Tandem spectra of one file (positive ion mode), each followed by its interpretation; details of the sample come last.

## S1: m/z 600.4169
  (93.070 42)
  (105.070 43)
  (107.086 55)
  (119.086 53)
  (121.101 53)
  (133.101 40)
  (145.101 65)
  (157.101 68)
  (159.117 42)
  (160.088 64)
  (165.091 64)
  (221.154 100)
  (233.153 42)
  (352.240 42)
Small ions: 159.117 C12H15+, 157.101 C12H13+, 145.101 C11H13+, 133.101 C10H13+, 121.101 C9H13+, 119.086 C9H11+, 107.086 C8H11+, 105.070 C8H9+, 93.070 C7H9+. Tentative formulas, best first: C36H59NO4P+, score 0.12. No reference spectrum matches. Elutes at 5.6 min.

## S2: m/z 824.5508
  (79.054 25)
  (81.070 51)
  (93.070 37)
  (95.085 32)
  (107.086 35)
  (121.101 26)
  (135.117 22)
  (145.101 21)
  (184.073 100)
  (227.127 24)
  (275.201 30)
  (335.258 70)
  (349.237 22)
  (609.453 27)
Small ions: 145.101 C11H13+, 135.117 C10H15+, 121.101 C9H13+, 107.086 C8H11+, 95.085 C7H11+, 93.070 C7H9+, 81.070 C6H9+, 79.054 C6H7+. No confident formula. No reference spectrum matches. Elutes at 5.6 min.

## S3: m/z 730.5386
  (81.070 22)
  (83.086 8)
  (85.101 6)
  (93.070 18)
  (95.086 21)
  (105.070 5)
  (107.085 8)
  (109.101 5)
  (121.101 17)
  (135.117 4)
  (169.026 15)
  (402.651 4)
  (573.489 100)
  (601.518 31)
Ion formula probably C40H77NO8P+. Elutes at 6.0 min.
Peak assignments: m/z 81.070 C6H9+; m/z 83.086 C6H11+; m/z 85.101 C6H13+; m/z 93.070 C7H9+; m/z 95.086 C7H11+; m/z 105.070 C8H9+; m/z 107.085 C8H11+; m/z 109.101 C8H13+; m/z 121.101 C9H13+; m/z 135.117 C10H15+; m/z 169.026 C4H10O5P+; m/z 573.489 C37H65O4+; m/z 601.518 C39H69O4+

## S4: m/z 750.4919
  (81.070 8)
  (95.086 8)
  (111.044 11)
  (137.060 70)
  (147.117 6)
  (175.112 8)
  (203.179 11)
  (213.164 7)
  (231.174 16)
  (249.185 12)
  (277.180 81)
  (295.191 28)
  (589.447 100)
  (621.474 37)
Small ions: 147.117 C11H15+, 111.044 C6H7O2+, 95.086 C7H11+, 81.070 C6H9+. Tentative formulas, best first: C38H73NO11P+, score 0.39. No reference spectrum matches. Elutes at 5.8 min.

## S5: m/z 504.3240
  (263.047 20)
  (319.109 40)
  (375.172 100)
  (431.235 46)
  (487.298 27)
[M+NH4]+ of C29H43O4P; best candidate, uncertain: CC(C)(C)c1cc2c(c(C(C)(C)C)c1)OP(=O)(O)Oc1c(cc(C(C)(C)C)cc1C(C)(C)C)C2. Elutes at 5.5 min.
Structure candidates for C29H43O4P [M+NH4]+, most likely first: CC(C)(C)c1cc2c(c(C(C)(C)C)c1)OP(=O)(O)Oc1c(cc(C(C)(C)C)cc1C(C)(C)C)C2 (0.63); not listed (0.37)
Peak assignments: m/z 263.047 C13H12O4P+; m/z 319.109 C17H20O4P+; m/z 375.172 C21H28O4P+; m/z 431.235 C25H36O4P+ loss of C4H11N; m/z 487.298 C29H44O4P+ loss of NH3

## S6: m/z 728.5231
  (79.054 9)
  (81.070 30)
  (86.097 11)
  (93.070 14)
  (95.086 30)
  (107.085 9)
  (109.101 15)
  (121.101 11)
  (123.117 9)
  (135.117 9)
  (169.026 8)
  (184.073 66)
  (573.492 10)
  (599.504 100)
Ion formula probably C40H75NO8P+. Elutes at 5.6 min.
Peak assignments: m/z 79.054 C6H7+; m/z 81.070 C6H9+; m/z 86.097 C5H12N+; m/z 93.070 C7H9+; m/z 95.086 C7H11+; m/z 107.085 C8H11+; m/z 109.101 C8H13+; m/z 121.101 C9H13+; m/z 123.117 C9H15+; m/z 135.117 C10H15+; m/z 169.026 C4H10O5P+; m/z 184.073 C5H15NO4P+; m/z 599.504 C39H67O4+

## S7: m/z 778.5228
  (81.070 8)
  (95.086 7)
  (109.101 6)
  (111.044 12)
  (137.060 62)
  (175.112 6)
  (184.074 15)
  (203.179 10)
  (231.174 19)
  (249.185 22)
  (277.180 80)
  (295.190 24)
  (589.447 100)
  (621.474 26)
Small ions: 109.101 C8H13+, 95.086 C7H11+, 81.070 C6H9+. No confident formula. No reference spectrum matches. Elutes at 5.8 min.

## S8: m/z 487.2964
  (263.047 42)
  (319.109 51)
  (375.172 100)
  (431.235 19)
[M+H]+ of C29H43O4P; best candidate, uncertain: CC(C)(C)c1cc2c(c(C(C)(C)C)c1)OP(=O)(O)Oc1c(cc(C(C)(C)C)cc1C(C)(C)C)C2. Elutes at 5.6 min.
Structure candidates for C29H43O4P [M+H]+, most likely first: CC(C)(C)c1cc2c(c(C(C)(C)C)c1)OP(=O)(O)Oc1c(cc(C(C)(C)C)cc1C(C)(C)C)C2 (0.54); CC(C)(C)c1ccc2c(C(C)(C)C)c1Cc1c(C(C)(C)C)ccc(c1C(C)(C)C)OP(=O)(O)O2 (0.04); COP1(=O)Oc2c(cc(C(C)(C)C)cc2C(C)(C)C)-c2cc(C(C)(C)C)cc(C(C)(C)C)c2O1 (0.04); CC(C)(C)c1cc2c(c(C(C)(C)C)c1)Cc1c(cc(C(C)(C)C)cc1C(C)(C)C)OP(=O)(O)O2 (0.04); not listed (0.34)
Peak assignments: m/z 263.047 C13H12O4P+; m/z 319.109 C17H20O4P+; m/z 375.172 C21H28O4P+; m/z 431.235 C25H36O4P+ loss of C4H8

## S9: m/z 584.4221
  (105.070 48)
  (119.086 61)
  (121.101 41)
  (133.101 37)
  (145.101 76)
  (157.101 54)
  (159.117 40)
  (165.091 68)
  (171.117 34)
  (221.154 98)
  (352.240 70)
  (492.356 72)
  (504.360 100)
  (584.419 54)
Small ions: 171.117 C13H15+, 159.117 C12H15+, 157.101 C12H13+, 145.101 C11H13+, 133.101 C10H13+, 121.101 C9H13+, 119.086 C9H11+, 105.070 C8H9+. Tentative formulas, best first: C38H54N3O2+, score 0.22. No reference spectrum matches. Elutes at 5.9 min.

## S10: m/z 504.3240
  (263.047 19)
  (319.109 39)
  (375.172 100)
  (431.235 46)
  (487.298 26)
[M+NH4]+ of C29H43O4P; best candidate, uncertain: CC(C)(C)c1cc2c(c(C(C)(C)C)c1)OP(=O)(O)Oc1c(cc(C(C)(C)C)cc1C(C)(C)C)C2. Elutes at 5.7 min.
Structure candidates for C29H43O4P [M+NH4]+, most likely first: CC(C)(C)c1cc2c(c(C(C)(C)C)c1)OP(=O)(O)Oc1c(cc(C(C)(C)C)cc1C(C)(C)C)C2 (0.63); not listed (0.37)
Peak assignments: m/z 263.047 C13H12O4P+; m/z 319.109 C17H20O4P+; m/z 375.172 C21H28O4P+; m/z 431.235 C25H36O4P+ loss of C4H11N; m/z 487.298 C29H44O4P+ loss of NH3

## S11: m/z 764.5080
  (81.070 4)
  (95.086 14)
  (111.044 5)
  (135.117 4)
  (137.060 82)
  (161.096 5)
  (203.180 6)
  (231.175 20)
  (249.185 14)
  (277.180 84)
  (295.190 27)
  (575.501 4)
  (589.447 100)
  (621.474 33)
Small ions: 111.044 C6H7O2+, 95.086 C7H11+. No confident formula. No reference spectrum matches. Elutes at 5.8 min.

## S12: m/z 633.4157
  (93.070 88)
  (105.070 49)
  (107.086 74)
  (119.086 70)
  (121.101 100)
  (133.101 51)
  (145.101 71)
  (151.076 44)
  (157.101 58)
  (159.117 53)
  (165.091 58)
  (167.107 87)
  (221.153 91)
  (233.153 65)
Ion formula probably C40H57O6+. Elutes at 5.6 min.
Peak assignments: m/z 93.070 C7H9+; m/z 105.070 C8H9+; m/z 107.086 C8H11+; m/z 119.086 C9H11+; m/z 121.101 C9H13+; m/z 133.101 C10H13+; m/z 145.101 C11H13+; m/z 151.076 C9H11O2+; m/z 157.101 C12H13+; m/z 159.117 C12H15+; m/z 165.091 C10H13O2+; m/z 167.107 C10H15O2+; m/z 221.153 C14H21O2+; m/z 233.153 C15H21O2+

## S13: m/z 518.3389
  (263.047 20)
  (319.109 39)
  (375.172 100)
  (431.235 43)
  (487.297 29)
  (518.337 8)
Neutral losses: CH5N to 487.297. Tentative formulas, best first: C30H49NO4P+, score 0.12. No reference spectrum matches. Elutes at 5.6 min.

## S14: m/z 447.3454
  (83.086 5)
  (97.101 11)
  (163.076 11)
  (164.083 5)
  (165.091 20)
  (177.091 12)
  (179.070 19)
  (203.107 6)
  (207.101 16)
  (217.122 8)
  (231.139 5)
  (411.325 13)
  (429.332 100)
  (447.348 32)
Ion formula probably C28H47O4+. This scan alone may not settle the call. Elutes at 5.9 min.
Structure candidates for C28H46O4 [M+H]+, most likely first: Cc1c(O)cc2c(c1C(=O)O)OC(C)(CCCC(C)CCCC(C)CCCC(C)C)CC2 (0.28); CC1=C(C)C(=O)C2(CCC(C)(CCCC(C)CCCC(C)CCCC(C)C)O2)C(=O)C1=O (0.07); CCCCC=CCCCCCCCCCCCCCCCC1=C(O)C(=O)C(C)=C(O)C1=O (0.03); CC(=O)c1c(O)cc(O)c2c1OC(C)(CCCC(C)CCCC(C)CCCC(C)C)CC2 (0.03); not listed (0.59)
Peak assignments: m/z 83.086 C6H11+; m/z 97.101 C7H13+; m/z 163.076 C10H11O2+; m/z 165.091 C10H13O2+; m/z 177.091 C11H13O2+; m/z 179.070 C10H11O3+; m/z 203.107 C13H15O2+; m/z 207.101 C12H15O3+; m/z 217.122 C14H17O2+; m/z 231.139 C15H19O2+; m/z 411.325 C28H43O2+ loss of 2 H2O; m/z 447.348 C28H47O4+ precursor

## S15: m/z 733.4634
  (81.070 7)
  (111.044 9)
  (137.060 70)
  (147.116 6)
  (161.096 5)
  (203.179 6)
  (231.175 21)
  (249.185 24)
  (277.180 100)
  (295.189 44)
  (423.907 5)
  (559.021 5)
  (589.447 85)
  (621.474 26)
Small ions: 147.116 C11H15+, 111.044 C6H7O2+, 81.070 C6H9+. No confident formula. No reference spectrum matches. Elutes at 5.9 min.

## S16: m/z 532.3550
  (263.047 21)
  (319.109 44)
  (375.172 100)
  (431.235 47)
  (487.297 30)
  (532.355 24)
Ion formula probably C31H48NO6+. What was isolated is the M+2 isotope of that ion. Elutes at 5.5 min.

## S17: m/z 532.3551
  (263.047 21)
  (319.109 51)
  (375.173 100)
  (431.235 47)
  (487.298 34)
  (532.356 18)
Neutral losses: C2H7N to 487.298. Tentative formulas, best first: C31H51NO4P+, score 0.34. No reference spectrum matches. Elutes at 5.7 min.

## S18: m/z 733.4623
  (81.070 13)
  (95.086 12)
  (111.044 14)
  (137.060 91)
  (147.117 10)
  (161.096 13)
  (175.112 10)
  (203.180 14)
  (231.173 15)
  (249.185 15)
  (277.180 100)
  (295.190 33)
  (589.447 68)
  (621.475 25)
Small ions: 147.117 C11H15+, 111.044 C6H7O2+, 95.086 C7H11+, 81.070 C6H9+. No confident formula. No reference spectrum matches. Elutes at 6.0 min.

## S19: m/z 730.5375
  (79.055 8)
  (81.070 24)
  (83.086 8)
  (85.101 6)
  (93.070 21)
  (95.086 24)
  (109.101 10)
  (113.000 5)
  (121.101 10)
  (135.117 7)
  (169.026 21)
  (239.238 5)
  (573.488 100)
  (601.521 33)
Ion formula probably C40H77NO8P+. Elutes at 5.8 min.
Peak assignments: m/z 79.055 C6H7+; m/z 81.070 C6H9+; m/z 83.086 C6H11+; m/z 85.101 C6H13+; m/z 93.070 C7H9+; m/z 95.086 C7H11+; m/z 109.101 C8H13+; m/z 113.000 CH6O4P+; m/z 121.101 C9H13+; m/z 135.117 C10H15+; m/z 169.026 C4H10O5P+; m/z 239.238 C16H31O+; m/z 573.488 C37H65O4+; m/z 601.521 C39H69O4+

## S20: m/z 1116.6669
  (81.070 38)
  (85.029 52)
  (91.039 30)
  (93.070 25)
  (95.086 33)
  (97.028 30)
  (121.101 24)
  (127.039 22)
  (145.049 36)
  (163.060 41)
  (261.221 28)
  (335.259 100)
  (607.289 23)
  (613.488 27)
Small ions: 127.039 C6H7O3+, 121.101 C9H13+, 97.028 C5H5O2+, 95.086 C7H11+, 93.070 C7H9+, 91.039 C3H7O3+, 85.029 C4H5O2+, 81.070 C6H9+. No confident formula. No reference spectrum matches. Elutes at 5.9 min.

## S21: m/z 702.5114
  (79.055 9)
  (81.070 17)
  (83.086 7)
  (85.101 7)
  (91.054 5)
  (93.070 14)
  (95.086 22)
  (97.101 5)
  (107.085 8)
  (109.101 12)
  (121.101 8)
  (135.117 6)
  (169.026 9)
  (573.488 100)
Tentatively CCC=CCC=CCC=CCCCCCCCC(=O)OC(COC(=O)CCCCCCCCCCCCCCC)COP(=O)(O)OC or a related isomer (C38H69O8P, [M+NH4]+). Elutes at 5.8 min.
Structure candidates for C38H69O8P [M+NH4]+, most likely first: CCC=CCC=CCC=CCCCCCCCC(=O)OC(COC(=O)CCCCCCCCCCCCCCC)COP(=O)(O)OC (0.62); CCC=CCC=CCC=CCCCCCCCC(=O)OCC(COP(=O)(O)OC)OC(=O)CCCCCCCCCCCCCCC (in silico) (0.04); not listed (0.34)
Peak assignments: m/z 79.055 C6H7+; m/z 81.070 C6H9+; m/z 83.086 C6H11+; m/z 85.101 C6H13+; m/z 91.054 C7H7+; m/z 93.070 C7H9+; m/z 95.086 C7H11+; m/z 97.101 C7H13+; m/z 107.085 C8H11+; m/z 109.101 C8H13+; m/z 121.101 C9H13+; m/z 135.117 C10H15+; m/z 169.026 C4H10O5P+; m/z 573.488 C37H65O4+

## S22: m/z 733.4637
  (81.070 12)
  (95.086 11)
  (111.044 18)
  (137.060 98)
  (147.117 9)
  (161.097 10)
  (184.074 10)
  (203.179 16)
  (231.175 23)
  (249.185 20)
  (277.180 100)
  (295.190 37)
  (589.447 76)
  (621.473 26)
Small ions: 147.117 C11H15+, 111.044 C6H7O2+, 95.086 C7H11+, 81.070 C6H9+. Tentative formulas, best first: C40H65N2O10+, score 0.24. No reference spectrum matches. Elutes at 5.7 min.

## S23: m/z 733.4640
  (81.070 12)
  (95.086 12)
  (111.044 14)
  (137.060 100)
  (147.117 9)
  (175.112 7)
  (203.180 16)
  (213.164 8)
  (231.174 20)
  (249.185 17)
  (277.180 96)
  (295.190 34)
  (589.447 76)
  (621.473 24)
Small ions: 147.117 C11H15+, 111.044 C6H7O2+, 95.086 C7H11+, 81.070 C6H9+. Tentative formulas, best first: C40H65N2O10+, score 0.25. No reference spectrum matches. Elutes at 5.8 min.

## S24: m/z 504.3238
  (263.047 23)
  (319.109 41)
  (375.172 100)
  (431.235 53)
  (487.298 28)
[M+NH4]+ of C29H43O4P; best candidate, uncertain: CC(C)(C)c1cc2c(c(C(C)(C)C)c1)OP(=O)(O)Oc1c(cc(C(C)(C)C)cc1C(C)(C)C)C2. Elutes at 5.8 min.
Structure candidates for C29H43O4P [M+NH4]+, most likely first: CC(C)(C)c1cc2c(c(C(C)(C)C)c1)OP(=O)(O)Oc1c(cc(C(C)(C)C)cc1C(C)(C)C)C2 (0.63); not listed (0.37)
Peak assignments: m/z 263.047 C13H12O4P+; m/z 319.109 C17H20O4P+; m/z 375.172 C21H28O4P+; m/z 431.235 C25H36O4P+ loss of C4H11N; m/z 487.298 C29H44O4P+ loss of NH3

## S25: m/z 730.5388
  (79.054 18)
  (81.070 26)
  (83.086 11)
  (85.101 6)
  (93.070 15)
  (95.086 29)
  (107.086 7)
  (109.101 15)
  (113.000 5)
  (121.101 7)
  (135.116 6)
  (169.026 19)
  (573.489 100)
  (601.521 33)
Ion formula probably C40H77NO8P+. Elutes at 5.7 min.
Peak assignments: m/z 79.054 C6H7+; m/z 81.070 C6H9+; m/z 83.086 C6H11+; m/z 85.101 C6H13+; m/z 93.070 C7H9+; m/z 95.086 C7H11+; m/z 107.086 C8H11+; m/z 109.101 C8H13+; m/z 113.000 CH6O4P+; m/z 121.101 C9H13+; m/z 135.116 C10H15+; m/z 169.026 C4H10O5P+; m/z 573.489 C37H65O4+; m/z 601.521 C39H69O4+

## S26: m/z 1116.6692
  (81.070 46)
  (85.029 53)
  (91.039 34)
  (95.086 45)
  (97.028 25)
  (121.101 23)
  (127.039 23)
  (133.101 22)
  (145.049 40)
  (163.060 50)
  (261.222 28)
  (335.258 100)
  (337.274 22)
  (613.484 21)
Small ions: 133.101 C10H13+, 121.101 C9H13+, 97.028 C5H5O2+, 95.086 C7H11+, 91.039 C3H7O3+, 85.029 C4H5O2+, 81.070 C6H9+. No confident formula. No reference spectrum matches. Elutes at 5.9 min.

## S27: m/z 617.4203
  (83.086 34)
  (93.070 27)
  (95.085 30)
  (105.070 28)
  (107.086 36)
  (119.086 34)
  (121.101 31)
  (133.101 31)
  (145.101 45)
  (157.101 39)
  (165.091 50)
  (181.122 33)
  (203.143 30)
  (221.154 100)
Ion C40H57O5+, likely [M+H]+ of C40H56O5; structure open. Likely class: Prenol lipids. Elutes at 5.7 min.
Peak assignments: m/z 83.086 C6H11+; m/z 93.070 C7H9+; m/z 95.085 C7H11+; m/z 105.070 C8H9+; m/z 107.086 C8H11+; m/z 119.086 C9H11+; m/z 121.101 C9H13+; m/z 133.101 C10H13+; m/z 145.101 C11H13+; m/z 157.101 C12H13+; m/z 165.091 C10H13O2+; m/z 181.122 C11H17O2+; m/z 203.143 C14H19O+; m/z 221.154 C14H21O2+

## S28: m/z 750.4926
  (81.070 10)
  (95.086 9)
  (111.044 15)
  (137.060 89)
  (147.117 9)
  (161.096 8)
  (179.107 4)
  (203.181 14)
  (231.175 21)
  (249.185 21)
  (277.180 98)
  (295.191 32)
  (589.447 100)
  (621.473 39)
Small ions: 147.117 C11H15+, 111.044 C6H7O2+, 95.086 C7H11+, 81.070 C6H9+. Tentative formulas, best first: C38H73NO11P+, score 0.38. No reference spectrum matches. Elutes at 5.7 min.

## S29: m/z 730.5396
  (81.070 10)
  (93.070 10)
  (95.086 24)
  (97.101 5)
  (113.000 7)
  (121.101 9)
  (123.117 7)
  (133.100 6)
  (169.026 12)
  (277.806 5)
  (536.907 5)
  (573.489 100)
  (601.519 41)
Ion formula probably C40H77NO8P+. Elutes at 5.9 min.
Peak assignments: m/z 81.070 C6H9+; m/z 93.070 C7H9+; m/z 95.086 C7H11+; m/z 97.101 C7H13+; m/z 113.000 CH6O4P+; m/z 121.101 C9H13+; m/z 123.117 C9H15+; m/z 133.100 C10H13+; m/z 169.026 C4H10O5P+; m/z 573.489 C37H65O4+; m/z 601.519 C39H69O4+

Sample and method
Sample origin: Cucumis melo
Mass spectrometer: Q Exactive
Treatment: Bacillus FZB42
Material: leaf 6
Project: bacterized plants
MassIVE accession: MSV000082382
